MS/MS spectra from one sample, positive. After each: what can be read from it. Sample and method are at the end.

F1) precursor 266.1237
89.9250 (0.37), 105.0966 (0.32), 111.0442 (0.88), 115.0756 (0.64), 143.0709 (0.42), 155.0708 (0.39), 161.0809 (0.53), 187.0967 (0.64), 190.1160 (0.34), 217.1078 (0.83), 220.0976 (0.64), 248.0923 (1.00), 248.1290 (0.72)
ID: Tentative composition C10H20NO7+. This spectrum alone may not be enough to confirm it. RT = 2.3 min

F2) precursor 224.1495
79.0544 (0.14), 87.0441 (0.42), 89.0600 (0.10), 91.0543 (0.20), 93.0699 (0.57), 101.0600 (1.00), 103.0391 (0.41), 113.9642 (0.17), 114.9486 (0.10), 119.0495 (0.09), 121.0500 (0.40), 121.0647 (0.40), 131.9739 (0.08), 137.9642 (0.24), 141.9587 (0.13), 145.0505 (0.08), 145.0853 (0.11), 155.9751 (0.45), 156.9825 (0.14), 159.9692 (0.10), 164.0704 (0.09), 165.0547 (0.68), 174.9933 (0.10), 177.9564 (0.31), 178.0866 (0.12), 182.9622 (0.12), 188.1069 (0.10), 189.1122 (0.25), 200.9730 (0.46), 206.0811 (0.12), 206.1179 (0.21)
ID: Tentative composition C9H22NO5+. This ion alone may not settle the call. Confidence 0.65. RT = 2.3 min.
Fragment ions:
189.1122: C9H17O4+ (loss of H2O + NH3)
145.0853: C7H13O3+ (loss of C2H9NO2)
121.0647: C8H9O+
121.0500: C4H9O4+
119.0495: C8H7O+
103.0391: C4H7O3+
101.0600: C5H9O2+
93.0699: C7H9+
91.0543: C7H7+
89.0600: C4H9O2+
87.0441: C4H7O2+
79.0544: C6H7+

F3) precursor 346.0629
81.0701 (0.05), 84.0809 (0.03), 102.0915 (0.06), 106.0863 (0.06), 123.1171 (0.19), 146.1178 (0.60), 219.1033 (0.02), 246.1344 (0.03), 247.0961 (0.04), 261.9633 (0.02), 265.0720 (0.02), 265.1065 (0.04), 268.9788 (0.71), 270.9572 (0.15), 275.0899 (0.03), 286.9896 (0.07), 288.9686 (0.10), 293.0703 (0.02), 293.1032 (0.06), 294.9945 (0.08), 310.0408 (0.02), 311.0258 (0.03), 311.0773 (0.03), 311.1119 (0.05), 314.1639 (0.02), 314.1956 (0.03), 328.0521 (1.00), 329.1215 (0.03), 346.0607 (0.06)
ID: Reads as metal adduct ion. Confidence 0.57. RT = 2.8 min

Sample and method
Source given for the study: environmental samples
Mass spectrometer: Q Exactive
Setting: coral reef
Material: reef water dissolved organic matter
Project: Moorea2021 Diel PearlJam Recharge
